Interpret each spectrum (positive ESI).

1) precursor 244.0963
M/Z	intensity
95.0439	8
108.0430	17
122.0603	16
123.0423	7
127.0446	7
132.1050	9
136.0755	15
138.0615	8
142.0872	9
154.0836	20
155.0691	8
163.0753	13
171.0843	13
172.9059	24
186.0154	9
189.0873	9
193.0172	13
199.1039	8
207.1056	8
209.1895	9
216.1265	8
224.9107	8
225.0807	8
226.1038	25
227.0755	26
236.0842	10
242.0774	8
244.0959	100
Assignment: Small ions: 136.0755 C8H10NO+, 122.0603 C7H8NO+. Possible markers: 136.0755 (tyrosine immonium). Elutes at 1.0 min.

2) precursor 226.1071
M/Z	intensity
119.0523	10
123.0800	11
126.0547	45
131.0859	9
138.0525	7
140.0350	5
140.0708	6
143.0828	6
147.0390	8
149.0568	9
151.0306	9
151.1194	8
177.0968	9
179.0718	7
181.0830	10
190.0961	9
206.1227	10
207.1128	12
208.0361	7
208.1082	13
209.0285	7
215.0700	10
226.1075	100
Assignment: Tentative composition C11H16NO4+. Elutes at 1.1 min.

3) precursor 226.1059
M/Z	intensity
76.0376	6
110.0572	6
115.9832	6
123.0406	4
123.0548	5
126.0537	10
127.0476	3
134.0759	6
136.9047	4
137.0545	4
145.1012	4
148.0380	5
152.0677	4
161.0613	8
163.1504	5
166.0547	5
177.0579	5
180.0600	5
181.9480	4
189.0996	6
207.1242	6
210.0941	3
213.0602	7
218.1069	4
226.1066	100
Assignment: Tentative composition C11H16NO4+. A better scan would help confirm this. Elutes at 1.2 min.

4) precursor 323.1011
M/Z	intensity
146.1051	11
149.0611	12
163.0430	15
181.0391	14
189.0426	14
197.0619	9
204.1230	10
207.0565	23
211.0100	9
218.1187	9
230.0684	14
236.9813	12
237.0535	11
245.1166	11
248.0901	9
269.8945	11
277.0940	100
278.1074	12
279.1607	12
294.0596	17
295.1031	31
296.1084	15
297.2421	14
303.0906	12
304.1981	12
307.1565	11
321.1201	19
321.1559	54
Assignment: Tentative composition C18H15N2O4+. A better scan would help confirm this. Elutes at 1.7 min.

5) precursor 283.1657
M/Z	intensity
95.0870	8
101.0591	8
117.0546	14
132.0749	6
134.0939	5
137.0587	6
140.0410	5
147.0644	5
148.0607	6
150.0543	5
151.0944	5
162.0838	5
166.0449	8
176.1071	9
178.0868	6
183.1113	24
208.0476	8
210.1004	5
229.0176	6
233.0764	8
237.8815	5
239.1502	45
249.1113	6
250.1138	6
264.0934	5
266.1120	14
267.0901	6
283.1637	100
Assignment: Ranked ion formulas (unconfirmed): C14H23N2O4+, score 0.15. Small ions: 117.0546 C5H9O3+. Elutes at 1.7 min.

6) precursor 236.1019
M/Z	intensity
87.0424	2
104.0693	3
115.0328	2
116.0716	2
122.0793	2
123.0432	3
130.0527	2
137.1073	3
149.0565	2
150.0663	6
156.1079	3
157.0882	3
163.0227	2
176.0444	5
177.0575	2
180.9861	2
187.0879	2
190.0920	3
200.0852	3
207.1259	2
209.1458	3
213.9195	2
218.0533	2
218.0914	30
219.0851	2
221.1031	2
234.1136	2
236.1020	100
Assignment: Tentative composition C11H14N3O3+. A better scan would help confirm this. Estimated probability 0.71. Elutes at 1.8 min.
Peaks: 104.0693: C4H10NO2+ (C7H4N2O lost); 123.0432: C7H7O2+ (C4H7N3O lost); 137.1073: C8H13N2+ (C3HNO3 lost); 150.0663: C7H8N3O+ (C4H6O2 lost); 176.0444: C8H6N3O2+ (C3H8O lost); 218.0914: C11H12N3O2+ (H2O lost); 236.1020: C11H14N3O3+ (precursor)

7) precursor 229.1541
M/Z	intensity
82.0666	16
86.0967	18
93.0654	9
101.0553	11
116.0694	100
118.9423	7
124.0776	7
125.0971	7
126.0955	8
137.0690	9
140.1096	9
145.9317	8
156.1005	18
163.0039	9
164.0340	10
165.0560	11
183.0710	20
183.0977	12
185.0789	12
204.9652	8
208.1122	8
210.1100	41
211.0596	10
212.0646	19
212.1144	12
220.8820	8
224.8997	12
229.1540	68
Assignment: Ion formula C11H21N2O3+; adduct and structure open. A better scan would help confirm this. Elutes at 1.8 min.

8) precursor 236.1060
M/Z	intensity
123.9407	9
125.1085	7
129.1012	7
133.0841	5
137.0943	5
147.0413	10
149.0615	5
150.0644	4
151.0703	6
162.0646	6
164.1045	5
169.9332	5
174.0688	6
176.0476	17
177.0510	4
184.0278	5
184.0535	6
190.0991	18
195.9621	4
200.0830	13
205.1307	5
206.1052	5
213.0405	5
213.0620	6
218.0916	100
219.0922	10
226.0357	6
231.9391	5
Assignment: Losses from the precursor: 2 H2O to 200.0830, CH2O2 to 190.0991. Elutes at 1.8 min.

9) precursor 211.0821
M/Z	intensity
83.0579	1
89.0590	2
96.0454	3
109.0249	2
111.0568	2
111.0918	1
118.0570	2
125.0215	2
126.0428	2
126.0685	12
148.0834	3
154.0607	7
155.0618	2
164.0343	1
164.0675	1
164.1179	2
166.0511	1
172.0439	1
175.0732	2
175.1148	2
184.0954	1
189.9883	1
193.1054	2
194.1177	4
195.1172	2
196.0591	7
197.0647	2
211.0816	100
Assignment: Ion formula C8H11N4O3+; adduct and structure open. Elutes at 1.8 min.

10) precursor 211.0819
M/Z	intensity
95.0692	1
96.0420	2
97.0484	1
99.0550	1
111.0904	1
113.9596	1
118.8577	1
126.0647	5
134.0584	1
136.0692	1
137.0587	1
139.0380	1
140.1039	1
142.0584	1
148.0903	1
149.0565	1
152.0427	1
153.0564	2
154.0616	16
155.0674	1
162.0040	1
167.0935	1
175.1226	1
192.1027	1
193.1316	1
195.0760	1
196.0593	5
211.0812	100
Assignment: Ion formula C8H11N4O3+; adduct and structure open. Elutes at 1.8 min.

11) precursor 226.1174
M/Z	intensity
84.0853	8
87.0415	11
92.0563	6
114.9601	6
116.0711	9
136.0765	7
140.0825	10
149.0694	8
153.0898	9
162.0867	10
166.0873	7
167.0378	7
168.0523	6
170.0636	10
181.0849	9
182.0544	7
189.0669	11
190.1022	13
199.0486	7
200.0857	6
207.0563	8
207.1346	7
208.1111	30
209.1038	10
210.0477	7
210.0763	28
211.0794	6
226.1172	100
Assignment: Tentative composition C10H16N3O3+. The call may need more than this one scan. Elutes at 1.9 min.

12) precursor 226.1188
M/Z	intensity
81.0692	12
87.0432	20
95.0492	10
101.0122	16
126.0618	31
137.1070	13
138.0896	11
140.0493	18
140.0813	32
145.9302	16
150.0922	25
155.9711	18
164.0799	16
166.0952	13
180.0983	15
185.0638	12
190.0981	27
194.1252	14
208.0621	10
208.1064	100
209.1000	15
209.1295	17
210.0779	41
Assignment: Losses from the precursor: H2O to 208.1064, 2 H2O to 190.0981. Small ions: 137.1070 C8H13N2+, 95.0492 C6H7O+, 87.0432 C4H7O2+, 81.0692 C6H9+. Elutes at 1.9 min.

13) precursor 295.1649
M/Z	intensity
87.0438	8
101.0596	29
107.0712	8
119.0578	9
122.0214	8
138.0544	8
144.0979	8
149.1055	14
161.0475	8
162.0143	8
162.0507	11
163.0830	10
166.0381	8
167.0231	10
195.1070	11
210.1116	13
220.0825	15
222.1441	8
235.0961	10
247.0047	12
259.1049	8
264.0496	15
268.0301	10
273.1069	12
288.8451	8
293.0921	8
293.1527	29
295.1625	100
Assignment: Tentative composition C15H23N2O4+. A better scan would help confirm this. Elutes at 1.9 min.

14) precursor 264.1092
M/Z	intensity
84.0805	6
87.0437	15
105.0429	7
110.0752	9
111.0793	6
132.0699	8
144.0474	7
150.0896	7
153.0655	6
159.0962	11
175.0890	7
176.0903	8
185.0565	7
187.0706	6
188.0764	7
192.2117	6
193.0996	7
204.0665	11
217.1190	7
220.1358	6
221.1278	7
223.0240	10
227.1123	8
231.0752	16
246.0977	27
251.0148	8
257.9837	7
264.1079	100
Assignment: Losses from the precursor: H2O to 246.0977. Small ions: 87.0437 C4H7O2+, 84.0805 C5H10N+. Possible markers: 84.0805 (lysine or pipecolate immonium). Elutes at 1.9 min.

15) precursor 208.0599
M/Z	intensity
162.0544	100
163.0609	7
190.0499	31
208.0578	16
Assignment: Likely formula C10H9NO4 ([M+H]+, ion C10H10NO4+). A better scan would help confirm this. Estimated probability 0.92. Elutes at 2.0 min.
Structure candidates for C10H9NO4 [M+H]+, most likely first: 2-(6-hydroxy-2-oxo-1,3-dihydroindol-3-yl)acetic acid, O=C(O)CC1C(=O)Nc2cc(O)ccc21 (0.15); 2-(5-hydroxy-2-oxo-1,3-dihydroindol-3-yl)acetic acid, O=C(O)CC1C(=O)Nc2ccc(O)cc21 (in silico) (0.06); not listed (0.79)
Peaks: 162.0544: C9H8NO2+ (CH2O2 lost); 190.0499: C10H8NO3+ (H2O lost); 208.0578: C10H10NO4+ (precursor)

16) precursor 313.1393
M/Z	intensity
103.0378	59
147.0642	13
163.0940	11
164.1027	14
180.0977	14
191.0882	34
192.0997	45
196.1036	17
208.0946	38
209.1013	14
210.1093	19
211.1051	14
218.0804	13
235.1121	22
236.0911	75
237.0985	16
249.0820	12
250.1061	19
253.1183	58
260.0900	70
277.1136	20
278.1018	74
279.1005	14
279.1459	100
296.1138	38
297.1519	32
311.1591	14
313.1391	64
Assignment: Likely formula C14H17NO6 ([M+NH4]+, ion C14H21N2O6+). Estimated probability 0.81. Elutes at 2.1 min.
Peaks: 103.0378: C4H7O3+; 147.0642: C6H11O4+ (C8H10N2O2 lost); 209.1013: C8H17O6+ (C6H4N2 lost); 218.0804: C12H12NO3+ (C2H9NO3 lost); 236.0911: C12H14NO4+ (C2H7NO2 lost); 237.0985: C12H15NO4+•; 250.1061: C13H16NO4+ (CH5NO2 lost); 253.1183: C12H17N2O4+ (C2H4O2 lost); 260.0900: C14H14NO4+ (2 H2O + NH3 lost); 278.1018: C14H16NO5+ (H2O + NH3 lost); 313.1391: C14H21N2O6+ (precursor)

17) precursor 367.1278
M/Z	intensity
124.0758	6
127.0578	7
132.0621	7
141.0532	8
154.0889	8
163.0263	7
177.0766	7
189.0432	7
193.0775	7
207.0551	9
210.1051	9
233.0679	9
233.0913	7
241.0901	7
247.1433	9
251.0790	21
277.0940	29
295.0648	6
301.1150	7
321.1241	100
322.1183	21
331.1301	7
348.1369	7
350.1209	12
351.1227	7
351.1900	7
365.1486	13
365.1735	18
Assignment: Likely formula C20H18N2O5 ([M+H]+, ion C20H19N2O5+). A better scan would help confirm this. Estimated probability 0.72. Elutes at 2.1 min.
Peaks: 124.0758: C7H10NO+; 141.0532: C7H9O3+; 207.0551: C13H7N2O+ (C7H12O4 lost); 233.0913: C12H13N2O3+ (C8H6O2 lost); 251.0790: C15H11N2O2+ (C5H8O3 lost); 277.0940: C14H15NO5+•; 321.1241: C19H17N2O3+ (CH2O2 lost)

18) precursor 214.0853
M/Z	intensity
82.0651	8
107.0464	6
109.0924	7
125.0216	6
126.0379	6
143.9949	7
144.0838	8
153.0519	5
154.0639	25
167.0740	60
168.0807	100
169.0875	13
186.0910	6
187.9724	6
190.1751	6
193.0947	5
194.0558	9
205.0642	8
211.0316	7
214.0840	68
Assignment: Ion formula C13H12NO2+; adduct and structure open. A better scan would help confirm this. Estimated probability 0.96. Elutes at 2.1 min.
Peaks: 82.0651: C5H8N+ (C8H4O2 lost); 154.0639: C11H8N+ (C2H4O2 lost); 168.0807: C12H10N+ (CH2O2 lost); 169.0875: C12H11N+•; 186.0910: C12H12NO+ (CO lost); 214.0840: C13H12NO2+ (precursor)

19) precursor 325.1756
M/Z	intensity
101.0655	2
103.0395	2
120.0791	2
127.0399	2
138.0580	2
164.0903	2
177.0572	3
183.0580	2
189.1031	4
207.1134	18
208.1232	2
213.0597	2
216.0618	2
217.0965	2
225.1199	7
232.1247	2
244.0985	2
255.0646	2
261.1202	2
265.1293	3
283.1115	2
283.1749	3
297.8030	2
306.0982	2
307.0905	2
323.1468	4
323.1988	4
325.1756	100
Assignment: Tentative composition C16H25N2O5+. A better scan would help confirm this. Elutes at 2.1 min.

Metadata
Species: Homo sapiens
Instrument: maXis
Study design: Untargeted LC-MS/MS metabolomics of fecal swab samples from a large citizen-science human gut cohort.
Clinical group: healthy
Extract: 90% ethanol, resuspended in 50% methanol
Material: feces
Dataset: AmericanGut3K dataset
